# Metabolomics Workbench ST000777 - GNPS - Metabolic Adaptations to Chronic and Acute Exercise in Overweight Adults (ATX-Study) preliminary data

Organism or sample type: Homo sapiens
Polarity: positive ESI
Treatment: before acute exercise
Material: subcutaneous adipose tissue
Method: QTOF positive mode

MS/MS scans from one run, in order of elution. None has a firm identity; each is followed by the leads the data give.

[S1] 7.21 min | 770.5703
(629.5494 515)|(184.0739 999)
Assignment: The ion is C43H81NO8P+. (p = 0.97).
Assigned peaks: 184.0739: C5H15NO4P+ | 629.5494: C41H73O4+ (loss of C2H8NO4P)

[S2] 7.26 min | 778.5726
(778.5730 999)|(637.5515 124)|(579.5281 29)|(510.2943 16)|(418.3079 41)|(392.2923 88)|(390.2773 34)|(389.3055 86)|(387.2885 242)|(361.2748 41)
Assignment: Tentatively the lipid PE O-40:6 (C45H80NO7P, [M+H]+). (p = 0.54).
Assigned peaks: 361.2748: C23H37O3+ | 387.2885: C25H39O3+ | 389.3055: C25H41O3+ | 392.2923: C20H43NO4P+ | 778.5730: C45H81NO7P+ precursor

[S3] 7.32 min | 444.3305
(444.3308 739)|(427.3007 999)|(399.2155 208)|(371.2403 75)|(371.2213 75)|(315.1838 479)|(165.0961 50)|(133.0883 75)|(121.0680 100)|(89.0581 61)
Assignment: Best ion formula, uncertain: C24H46NO6+. This spectrum alone may not be enough to confirm it.

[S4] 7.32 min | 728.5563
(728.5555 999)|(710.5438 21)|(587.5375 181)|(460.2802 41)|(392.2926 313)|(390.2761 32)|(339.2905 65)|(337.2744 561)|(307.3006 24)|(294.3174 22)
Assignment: Tentatively the lipid PE O-36:3 (C41H78NO7P, [M+H]+). (p = 0.52).
Assigned peaks: 294.3174: C20H40N+ | 307.3006: C21H39O+ | 337.2744: C21H37O3+ | 339.2905: C21H39O3+ | 390.2761: C20H41NO4P+ | 460.2802: C23H43NO6P+ | 587.5375: C39H71O3+ (loss of C2H8NO4P) | 728.5555: C41H79NO7P+ precursor

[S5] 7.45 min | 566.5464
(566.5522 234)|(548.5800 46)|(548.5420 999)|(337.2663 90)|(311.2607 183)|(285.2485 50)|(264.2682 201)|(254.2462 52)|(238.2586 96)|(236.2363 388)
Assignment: Ion C36H72NO3+, likely [M+H]+ of C36H71NO3; structure open. Likely class: Sphingolipids. This scan alone may not settle the call. (p = 0.87).
Assigned peaks: 236.2363: C16H30N+ | 264.2682: C18H34N+ | 548.5420: C36H70NO2+ (loss of H2O) | 566.5522: C36H72NO3+ precursor

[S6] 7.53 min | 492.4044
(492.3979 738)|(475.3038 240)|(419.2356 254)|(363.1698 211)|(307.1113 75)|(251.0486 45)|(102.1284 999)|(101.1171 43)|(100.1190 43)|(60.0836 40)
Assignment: Tentative formulas, best first: C30H54NO4+ 0.14. Small ions: 102.1284 C6H16N+.

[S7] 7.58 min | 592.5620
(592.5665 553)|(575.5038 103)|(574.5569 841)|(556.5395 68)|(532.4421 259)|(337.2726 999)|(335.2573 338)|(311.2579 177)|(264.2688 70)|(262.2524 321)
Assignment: Tentatively the lipid Cer 38:2;O2 (C38H73NO3, [M+H]+). This scan alone may not settle the call. (p = 0.51).
Assigned peaks: 262.2524: C18H32N+ | 264.2688: C18H34N+ | 311.2579: C19H35O3+ | 337.2726: C21H37O3+ | 574.5569: C38H72NO2+ (loss of H2O) | 592.5665: C38H74NO3+ precursor

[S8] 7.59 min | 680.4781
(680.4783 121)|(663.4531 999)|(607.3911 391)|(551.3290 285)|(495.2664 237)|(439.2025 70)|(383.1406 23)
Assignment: Likely Tris(2,4-di-tert-butylphenyl)phosphate, CC(C)(C)c1ccc(OP(=O)(Oc2ccc(C(C)(C)C)cc2C(C)(C)C)Oc2ccc(C(C)(C)C)cc2C(C)(C)C)c(C(C)(C)C)c1 or a close isomer (C42H63O4P, [M+NH4]+). (p = 0.78).
Candidates for C42H63O4P [M+NH4]+, with the chance of each: Tris(2,4-di-tert-butylphenyl)phosphate, CC(C)(C)c1ccc(OP(=O)(Oc2ccc(C(C)(C)C)cc2C(C)(C)C)Oc2ccc(C(C)(C)C)cc2C(C)(C)C)c(C(C)(C)C)c1, p=44% | tris(3,5-ditert-butylphenyl) phosphate, CC(C)(C)c1cc(OP(=O)(Oc2cc(C(C)(C)C)cc(C(C)(C)C)c2)Oc2cc(C(C)(C)C)cc(C(C)(C)C)c2)cc(C(C)(C)C)c1, p=4% | something else, p=52%
Assigned peaks: 439.2025: C26H32O4P+ | 495.2664: C30H40O4P+ (loss of C12H27N) | 551.3290: C34H48O4P+ (loss of C8H19N) | 607.3911: C38H56O4P+ (loss of C4H11N) | 663.4531: C42H64O4P+ (loss of NH3) | 680.4783: C42H67NO4P+ precursor

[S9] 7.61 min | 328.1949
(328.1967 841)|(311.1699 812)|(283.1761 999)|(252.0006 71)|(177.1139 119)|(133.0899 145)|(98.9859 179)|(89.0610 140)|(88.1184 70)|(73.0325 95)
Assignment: Best ion formula, uncertain: C13H30NO8+. This spectrum alone may not be enough to confirm it. (p = 0.69).
Candidates for C13H26O8 [M+NH4]+, with the chance of each: COC(=O)COCCOCCOCCOCCOCCO, p=24% | something else, p=76%
Assigned peaks: 177.1139: C11H15NO+• | 283.1761: C12H27O7+ (loss of CH3NO) | 311.1699: C13H27O8+ (loss of NH3) | 328.1967: C13H30NO8+ precursor

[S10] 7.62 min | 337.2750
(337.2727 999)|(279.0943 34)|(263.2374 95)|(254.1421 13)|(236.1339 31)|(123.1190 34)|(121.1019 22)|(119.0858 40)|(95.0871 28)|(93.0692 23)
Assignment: Small ions: 121.1019 C9H13+, 119.0858 C9H11+, 93.0692 C7H9+.

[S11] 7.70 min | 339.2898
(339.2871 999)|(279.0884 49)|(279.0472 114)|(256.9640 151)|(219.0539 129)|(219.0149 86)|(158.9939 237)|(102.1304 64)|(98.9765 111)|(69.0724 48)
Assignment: Best ion formula, uncertain: C21H39O3+. Possibly formed in the source.

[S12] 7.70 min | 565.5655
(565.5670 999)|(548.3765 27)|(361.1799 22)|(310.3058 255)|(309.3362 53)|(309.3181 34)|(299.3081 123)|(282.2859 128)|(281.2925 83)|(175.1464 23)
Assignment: The ion is C36H73N2O2+. This scan alone may not settle the call.

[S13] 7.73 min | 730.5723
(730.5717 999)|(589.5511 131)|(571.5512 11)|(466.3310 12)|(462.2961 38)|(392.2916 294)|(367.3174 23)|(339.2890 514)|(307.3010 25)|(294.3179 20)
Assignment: Tentatively the lipid PE O-36:2 (C41H80NO7P, [M+H]+). (p = 0.55).
Assigned peaks: 307.3010: C21H39O+ | 339.2890: C21H39O3+ | 392.2916: C20H43NO4P+ | 462.2961: C23H45NO6P+ | 730.5717: C41H81NO7P+ precursor

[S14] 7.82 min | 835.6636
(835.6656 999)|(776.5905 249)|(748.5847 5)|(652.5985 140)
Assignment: Likely the lipid SM 42:2;O2 (C47H93N2O6P, [M+Na]+). (p = 0.82).
Assigned peaks: 776.5905: C44H84NNaO6P+ (loss of C3H9N) | 835.6656: C47H93N2NaO6P+ precursor

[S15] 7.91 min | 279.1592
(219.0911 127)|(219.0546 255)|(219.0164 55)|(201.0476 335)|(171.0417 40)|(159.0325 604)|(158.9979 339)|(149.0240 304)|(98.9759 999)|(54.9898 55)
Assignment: Probably not a sample metabolite as such: calcium adduct ion, CaC10H27N2O4+. (p = 0.73)
